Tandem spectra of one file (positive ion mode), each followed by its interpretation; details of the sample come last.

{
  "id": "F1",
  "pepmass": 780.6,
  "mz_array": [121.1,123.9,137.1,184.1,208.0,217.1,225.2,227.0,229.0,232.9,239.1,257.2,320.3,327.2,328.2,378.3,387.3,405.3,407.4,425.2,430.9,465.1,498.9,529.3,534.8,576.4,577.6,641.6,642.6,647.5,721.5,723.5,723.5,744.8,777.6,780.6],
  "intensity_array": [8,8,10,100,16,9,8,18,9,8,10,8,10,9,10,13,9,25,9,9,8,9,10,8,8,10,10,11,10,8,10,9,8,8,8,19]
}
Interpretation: Ion formula probably C45H83NO7P+. Estimated probability 0.57. Observed at 630 s.

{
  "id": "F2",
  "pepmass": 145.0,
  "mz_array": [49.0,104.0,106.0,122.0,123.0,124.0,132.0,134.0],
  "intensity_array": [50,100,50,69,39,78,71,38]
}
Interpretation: Likely inorganic or metal-containing ion. Estimated probability 0.80. Observed at 653 s.

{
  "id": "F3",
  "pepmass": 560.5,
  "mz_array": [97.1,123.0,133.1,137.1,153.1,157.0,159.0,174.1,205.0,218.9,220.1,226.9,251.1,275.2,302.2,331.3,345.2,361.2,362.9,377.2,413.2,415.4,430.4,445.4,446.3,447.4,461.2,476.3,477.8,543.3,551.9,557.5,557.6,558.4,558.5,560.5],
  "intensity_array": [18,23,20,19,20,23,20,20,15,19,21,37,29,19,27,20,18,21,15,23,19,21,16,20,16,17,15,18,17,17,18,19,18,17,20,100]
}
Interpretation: Ion formula probably C34H67NNaO3+. Another ion of the same compound would help confirm this. Observed at 657 s.

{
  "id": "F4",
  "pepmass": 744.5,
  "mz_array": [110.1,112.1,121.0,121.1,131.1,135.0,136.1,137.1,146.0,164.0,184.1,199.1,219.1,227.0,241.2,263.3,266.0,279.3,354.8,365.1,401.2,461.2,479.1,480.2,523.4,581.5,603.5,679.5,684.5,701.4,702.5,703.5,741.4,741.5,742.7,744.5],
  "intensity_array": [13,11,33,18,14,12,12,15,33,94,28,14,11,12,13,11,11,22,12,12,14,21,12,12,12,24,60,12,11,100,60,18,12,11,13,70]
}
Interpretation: A weak lead: PE O-36:6, C41H72NO7P, [M+Na]+. Another ion of the same compound would help confirm this. Estimated probability 0.54. Observed at 660 s.

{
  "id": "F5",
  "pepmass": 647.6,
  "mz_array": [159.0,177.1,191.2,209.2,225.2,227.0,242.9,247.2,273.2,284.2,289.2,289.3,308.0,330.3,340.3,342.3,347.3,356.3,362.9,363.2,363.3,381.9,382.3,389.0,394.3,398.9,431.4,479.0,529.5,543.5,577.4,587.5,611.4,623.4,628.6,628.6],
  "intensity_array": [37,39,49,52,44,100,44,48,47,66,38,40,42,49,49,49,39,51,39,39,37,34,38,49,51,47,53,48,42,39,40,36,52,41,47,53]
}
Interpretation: Ion formula probably C41H75O5+. Observed at 675 s.

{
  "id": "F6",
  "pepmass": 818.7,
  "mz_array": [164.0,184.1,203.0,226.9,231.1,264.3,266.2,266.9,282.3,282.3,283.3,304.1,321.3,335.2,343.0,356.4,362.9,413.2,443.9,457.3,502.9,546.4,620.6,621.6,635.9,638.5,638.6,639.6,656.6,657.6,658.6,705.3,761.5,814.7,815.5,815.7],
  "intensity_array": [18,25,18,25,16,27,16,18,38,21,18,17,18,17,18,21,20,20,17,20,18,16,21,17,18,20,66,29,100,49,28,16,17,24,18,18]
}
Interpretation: C46H92NO10+; most likely C46H91NO10 as [M+H]+. No structure assigned. Estimated probability 0.74. Observed at 707 s.

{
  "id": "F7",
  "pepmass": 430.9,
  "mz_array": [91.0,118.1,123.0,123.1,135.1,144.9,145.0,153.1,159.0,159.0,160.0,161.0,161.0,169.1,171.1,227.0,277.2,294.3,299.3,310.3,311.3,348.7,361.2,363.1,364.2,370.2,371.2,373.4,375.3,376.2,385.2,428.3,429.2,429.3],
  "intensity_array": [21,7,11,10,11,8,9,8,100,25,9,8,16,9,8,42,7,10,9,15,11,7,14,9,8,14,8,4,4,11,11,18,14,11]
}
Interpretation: Likely inorganic or metal-containing ion. A better scan would help confirm this. Estimated probability 0.71. Observed at 729 s.

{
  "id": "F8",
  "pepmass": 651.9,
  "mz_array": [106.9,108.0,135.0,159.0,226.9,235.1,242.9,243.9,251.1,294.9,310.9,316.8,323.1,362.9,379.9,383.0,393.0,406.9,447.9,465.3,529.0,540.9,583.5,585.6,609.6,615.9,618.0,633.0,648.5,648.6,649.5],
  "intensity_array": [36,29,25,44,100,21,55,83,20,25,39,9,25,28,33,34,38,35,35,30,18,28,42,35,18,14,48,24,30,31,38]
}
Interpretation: Likely inorganic or metal-containing ion. Estimated probability 0.65. Observed at 741 s.

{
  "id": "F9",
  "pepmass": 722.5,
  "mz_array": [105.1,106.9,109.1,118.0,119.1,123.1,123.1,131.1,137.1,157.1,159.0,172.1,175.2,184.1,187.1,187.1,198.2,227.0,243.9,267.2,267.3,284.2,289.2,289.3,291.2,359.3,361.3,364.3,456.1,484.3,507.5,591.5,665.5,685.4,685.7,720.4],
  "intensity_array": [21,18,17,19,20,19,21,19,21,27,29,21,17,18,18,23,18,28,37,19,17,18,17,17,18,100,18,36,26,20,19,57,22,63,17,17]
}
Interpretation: Ion formula probably C41H73NO7P+. Observed at 744 s.

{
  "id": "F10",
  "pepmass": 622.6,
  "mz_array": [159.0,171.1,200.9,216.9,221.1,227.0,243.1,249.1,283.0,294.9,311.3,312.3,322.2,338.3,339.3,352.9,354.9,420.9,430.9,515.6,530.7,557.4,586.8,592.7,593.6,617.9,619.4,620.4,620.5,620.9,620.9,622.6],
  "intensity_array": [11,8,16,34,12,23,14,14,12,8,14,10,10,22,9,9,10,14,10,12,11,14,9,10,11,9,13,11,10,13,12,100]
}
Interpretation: Likely inorganic or metal-containing ion. Estimated probability 0.65. Observed at 749 s.

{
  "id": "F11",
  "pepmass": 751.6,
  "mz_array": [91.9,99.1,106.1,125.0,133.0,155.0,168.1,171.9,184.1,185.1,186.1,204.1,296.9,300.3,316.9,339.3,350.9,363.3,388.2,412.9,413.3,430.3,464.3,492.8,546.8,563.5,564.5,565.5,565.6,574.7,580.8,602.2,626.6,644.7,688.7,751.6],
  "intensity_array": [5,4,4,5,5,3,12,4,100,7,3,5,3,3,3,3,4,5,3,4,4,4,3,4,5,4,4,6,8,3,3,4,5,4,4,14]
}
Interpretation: Probably PC 32:0, C40H80NO8P, as [M+NH4]+. Estimated probability 0.73. Observed at 801 s.

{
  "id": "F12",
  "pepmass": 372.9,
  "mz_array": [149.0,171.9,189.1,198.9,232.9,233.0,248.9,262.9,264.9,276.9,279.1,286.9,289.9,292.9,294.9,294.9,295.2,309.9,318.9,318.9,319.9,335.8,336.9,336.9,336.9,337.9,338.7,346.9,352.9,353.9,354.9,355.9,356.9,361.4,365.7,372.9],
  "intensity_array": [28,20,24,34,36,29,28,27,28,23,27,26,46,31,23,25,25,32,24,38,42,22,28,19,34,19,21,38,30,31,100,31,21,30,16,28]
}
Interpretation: Likely inorganic or metal-containing ion. Estimated probability 0.65. Observed at 839 s.

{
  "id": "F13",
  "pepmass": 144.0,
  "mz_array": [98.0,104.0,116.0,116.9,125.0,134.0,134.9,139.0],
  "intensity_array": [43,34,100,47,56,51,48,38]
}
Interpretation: Likely inorganic or metal-containing ion. Estimated probability 0.65. Observed at 841 s.

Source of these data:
Source given for the study: Bryozoan and Tunicates
Instrument: maXis
Preparation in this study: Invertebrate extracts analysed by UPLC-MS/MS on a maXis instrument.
Study design: Extracts of bryozoan and tunicate invertebrates from a reef were profiled by UPLC-MS/MS for molecular networking.
Material: invertebrate extract (bryozoan or tunicate)
Method: UPLC-MS/MS, maXis
Study: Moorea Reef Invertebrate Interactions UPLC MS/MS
Keywords: SILAC, Yeast
